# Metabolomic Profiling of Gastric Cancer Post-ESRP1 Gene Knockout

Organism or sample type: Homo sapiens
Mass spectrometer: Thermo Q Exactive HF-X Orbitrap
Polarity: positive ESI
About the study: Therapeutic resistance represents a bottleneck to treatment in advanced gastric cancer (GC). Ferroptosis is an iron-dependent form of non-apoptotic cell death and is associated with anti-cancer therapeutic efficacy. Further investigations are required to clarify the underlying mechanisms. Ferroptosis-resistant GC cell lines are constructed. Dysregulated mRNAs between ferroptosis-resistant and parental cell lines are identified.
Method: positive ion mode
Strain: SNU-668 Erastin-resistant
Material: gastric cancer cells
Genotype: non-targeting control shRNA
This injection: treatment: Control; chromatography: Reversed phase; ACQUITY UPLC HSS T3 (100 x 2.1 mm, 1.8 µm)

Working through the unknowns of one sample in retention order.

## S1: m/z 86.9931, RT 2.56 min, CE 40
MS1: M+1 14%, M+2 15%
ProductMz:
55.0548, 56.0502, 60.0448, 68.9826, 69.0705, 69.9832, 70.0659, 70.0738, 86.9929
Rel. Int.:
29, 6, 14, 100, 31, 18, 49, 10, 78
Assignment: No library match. Formula: undetermined. Losses from the precursor: H2O to 68.9826.

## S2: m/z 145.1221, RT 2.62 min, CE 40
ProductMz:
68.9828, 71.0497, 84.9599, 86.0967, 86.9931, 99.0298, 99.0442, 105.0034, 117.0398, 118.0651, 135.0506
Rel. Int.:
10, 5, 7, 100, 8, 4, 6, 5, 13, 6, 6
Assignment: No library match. Formula: undetermined. Low-mass fragments fit 86.0967 C5H12N+. Often a marker: 86.0967 (leucine or isoleucine immonium); isomers are possible. The spectrum may be mixed.

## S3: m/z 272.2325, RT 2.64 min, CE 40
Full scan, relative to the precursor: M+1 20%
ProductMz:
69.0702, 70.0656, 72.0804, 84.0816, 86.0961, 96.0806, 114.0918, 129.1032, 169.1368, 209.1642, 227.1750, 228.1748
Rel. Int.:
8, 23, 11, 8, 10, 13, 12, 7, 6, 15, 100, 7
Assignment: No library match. Formula candidates: C14H30N3O2+ 0.88. If right, neutral C14H29N3O2, [M+H]+. Under C14H30N3O2+: assigned ions: 227.1750 C12H23N2O2+, 209.1642 C12H21N2O+, 70.0656 C4H8N+. Losses from the precursor: C2H7N to 227.1750.

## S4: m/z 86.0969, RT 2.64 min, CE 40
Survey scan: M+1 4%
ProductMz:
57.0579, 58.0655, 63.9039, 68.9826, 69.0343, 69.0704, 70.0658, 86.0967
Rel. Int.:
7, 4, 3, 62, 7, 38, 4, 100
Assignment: Fragment formulas: 70.0658 C4H8N+, 69.0704 C5H9+, 58.0655 C3H8N+. Ion C5H12N+, likely [M+H]+ of C5H11N; structure open.

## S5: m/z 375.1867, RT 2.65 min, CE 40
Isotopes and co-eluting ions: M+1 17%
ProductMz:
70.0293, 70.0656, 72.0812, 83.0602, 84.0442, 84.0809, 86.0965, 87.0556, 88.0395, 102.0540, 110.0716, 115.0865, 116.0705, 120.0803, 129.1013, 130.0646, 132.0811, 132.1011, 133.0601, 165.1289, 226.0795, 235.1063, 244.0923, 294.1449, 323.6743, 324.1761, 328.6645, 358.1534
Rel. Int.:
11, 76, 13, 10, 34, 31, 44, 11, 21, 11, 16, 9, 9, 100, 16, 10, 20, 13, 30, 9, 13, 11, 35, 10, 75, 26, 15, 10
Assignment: Ion formula probably C15H27N4O7+. This spectrum alone may not be enough to confirm it. Estimated probability 0.78.
Chance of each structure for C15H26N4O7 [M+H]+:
  Leu-Asn-Glu, CC(C)CC(N)C(=O)NC(CC(N)=O)C(=O)NC(CCC(=O)O)C(=O)O (0.19)
  Ile-Asn-Glu, CCC(C)C(N)C(=O)NC(CC(N)=O)C(=O)NC(CCC(=O)O)C(=O)O (0.04)
  something else (0.77)

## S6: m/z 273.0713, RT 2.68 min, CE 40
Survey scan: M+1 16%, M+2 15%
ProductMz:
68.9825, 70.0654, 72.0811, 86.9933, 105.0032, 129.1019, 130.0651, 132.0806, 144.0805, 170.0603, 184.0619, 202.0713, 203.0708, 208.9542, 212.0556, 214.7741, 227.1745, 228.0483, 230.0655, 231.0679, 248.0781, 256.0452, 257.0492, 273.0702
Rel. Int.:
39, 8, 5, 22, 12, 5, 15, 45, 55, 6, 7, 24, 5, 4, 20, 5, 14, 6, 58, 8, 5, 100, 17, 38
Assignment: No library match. Formula candidates: C10H13N2O7+ 0.93. If right, neutral C10H12N2O7, [M+H]+. Under C10H13N2O7+: main product ions: 256.0452 C10H10NO7+, 230.0655 C9H12NO6+. Losses from the precursor: NH3 to 256.0452, HNCO to 230.0655.

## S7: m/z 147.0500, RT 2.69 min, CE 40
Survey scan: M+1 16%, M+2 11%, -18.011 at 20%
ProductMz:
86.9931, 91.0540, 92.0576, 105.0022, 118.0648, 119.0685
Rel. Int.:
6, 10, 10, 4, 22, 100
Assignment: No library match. Formula: undetermined.

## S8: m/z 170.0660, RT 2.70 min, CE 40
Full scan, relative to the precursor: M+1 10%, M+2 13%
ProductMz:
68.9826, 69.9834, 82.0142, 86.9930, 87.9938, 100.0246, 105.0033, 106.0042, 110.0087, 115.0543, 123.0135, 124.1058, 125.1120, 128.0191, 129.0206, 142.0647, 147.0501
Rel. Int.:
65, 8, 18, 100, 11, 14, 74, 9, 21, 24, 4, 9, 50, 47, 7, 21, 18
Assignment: Probably not a sample metabolite as such: magnesium adduct ion, MgC6H12NO3+. Estimated probability 0.84.

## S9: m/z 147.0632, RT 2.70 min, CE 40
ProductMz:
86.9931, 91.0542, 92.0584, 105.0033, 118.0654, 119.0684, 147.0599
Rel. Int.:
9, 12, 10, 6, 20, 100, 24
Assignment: Ion formula C9H8NO+; adduct and structure open. The selected precursor is its M+1 isotope peak. The spectrum may be mixed.

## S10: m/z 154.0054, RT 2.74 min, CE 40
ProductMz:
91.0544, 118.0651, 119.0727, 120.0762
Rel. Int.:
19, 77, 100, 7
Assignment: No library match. Formula: undetermined. The spectrum may be mixed.

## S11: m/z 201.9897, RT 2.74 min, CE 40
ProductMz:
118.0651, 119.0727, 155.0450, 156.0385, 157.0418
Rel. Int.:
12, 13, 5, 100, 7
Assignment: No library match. Formula: undetermined. The spectrum may be mixed.

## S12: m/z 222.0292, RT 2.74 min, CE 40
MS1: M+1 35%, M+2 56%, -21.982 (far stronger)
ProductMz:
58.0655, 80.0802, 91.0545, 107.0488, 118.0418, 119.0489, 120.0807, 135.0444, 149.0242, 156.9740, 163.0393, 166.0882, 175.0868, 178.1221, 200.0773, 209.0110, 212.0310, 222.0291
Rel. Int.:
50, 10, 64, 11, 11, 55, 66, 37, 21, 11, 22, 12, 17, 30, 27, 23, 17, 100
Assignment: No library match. Formula: undetermined. Low-mass fragments fit 58.0655 C3H8N+.

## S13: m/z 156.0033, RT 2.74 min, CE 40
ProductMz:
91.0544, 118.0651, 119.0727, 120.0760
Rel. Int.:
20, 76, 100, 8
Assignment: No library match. Formula: undetermined. The spectrum may be mixed.

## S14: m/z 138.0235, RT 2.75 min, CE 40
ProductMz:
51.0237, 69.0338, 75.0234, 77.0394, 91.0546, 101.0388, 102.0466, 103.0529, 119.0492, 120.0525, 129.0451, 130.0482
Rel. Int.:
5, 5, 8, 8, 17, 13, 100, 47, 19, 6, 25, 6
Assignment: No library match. Formula: undetermined. Losses from the precursor: HCl to 102.0466. Low-mass fragments fit 91.0546 C7H7+. Often a marker: 91.0546 (benzyl or tropylium); isomers are possible.

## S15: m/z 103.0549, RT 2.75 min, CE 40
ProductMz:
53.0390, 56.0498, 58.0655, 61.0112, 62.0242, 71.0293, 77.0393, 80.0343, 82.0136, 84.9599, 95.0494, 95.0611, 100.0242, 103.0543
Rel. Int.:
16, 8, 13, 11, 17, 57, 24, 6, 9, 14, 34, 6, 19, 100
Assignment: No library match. Formula: undetermined. Losses from the precursor: CH4O to 71.0293. The spectrum may be mixed.

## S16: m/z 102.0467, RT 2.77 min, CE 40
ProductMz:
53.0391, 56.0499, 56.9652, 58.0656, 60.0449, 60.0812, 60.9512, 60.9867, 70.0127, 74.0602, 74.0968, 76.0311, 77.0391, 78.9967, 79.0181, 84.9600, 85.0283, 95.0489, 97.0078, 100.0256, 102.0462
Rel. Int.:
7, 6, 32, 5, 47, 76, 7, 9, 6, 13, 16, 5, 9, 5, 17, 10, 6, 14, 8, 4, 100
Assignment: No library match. Formula: undetermined. The spectrum may be mixed.

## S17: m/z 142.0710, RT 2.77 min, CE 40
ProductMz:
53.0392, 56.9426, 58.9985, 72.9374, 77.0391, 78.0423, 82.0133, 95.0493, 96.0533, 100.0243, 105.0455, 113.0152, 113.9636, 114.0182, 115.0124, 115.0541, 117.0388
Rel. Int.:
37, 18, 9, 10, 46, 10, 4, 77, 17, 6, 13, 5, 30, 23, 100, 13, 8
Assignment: Likely inorganic or metal-containing ion. A better scan would help confirm this. Estimated probability 0.78.

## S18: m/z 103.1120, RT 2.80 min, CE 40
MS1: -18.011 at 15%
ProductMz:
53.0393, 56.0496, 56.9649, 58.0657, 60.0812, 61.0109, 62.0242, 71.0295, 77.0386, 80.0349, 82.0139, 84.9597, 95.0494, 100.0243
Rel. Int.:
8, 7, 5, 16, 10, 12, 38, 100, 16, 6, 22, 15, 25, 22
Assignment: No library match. Formula: undetermined. Low-mass fragments fit 60.0812 C3H10N+, 58.0657 C3H8N+.

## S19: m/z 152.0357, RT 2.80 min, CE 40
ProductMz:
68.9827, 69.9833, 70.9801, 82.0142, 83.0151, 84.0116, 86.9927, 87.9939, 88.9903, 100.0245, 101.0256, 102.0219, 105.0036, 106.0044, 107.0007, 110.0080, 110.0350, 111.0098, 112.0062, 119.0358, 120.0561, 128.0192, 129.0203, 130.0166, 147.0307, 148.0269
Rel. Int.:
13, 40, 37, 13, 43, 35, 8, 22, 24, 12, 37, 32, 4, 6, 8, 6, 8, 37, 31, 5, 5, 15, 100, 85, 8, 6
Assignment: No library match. Formula: undetermined.
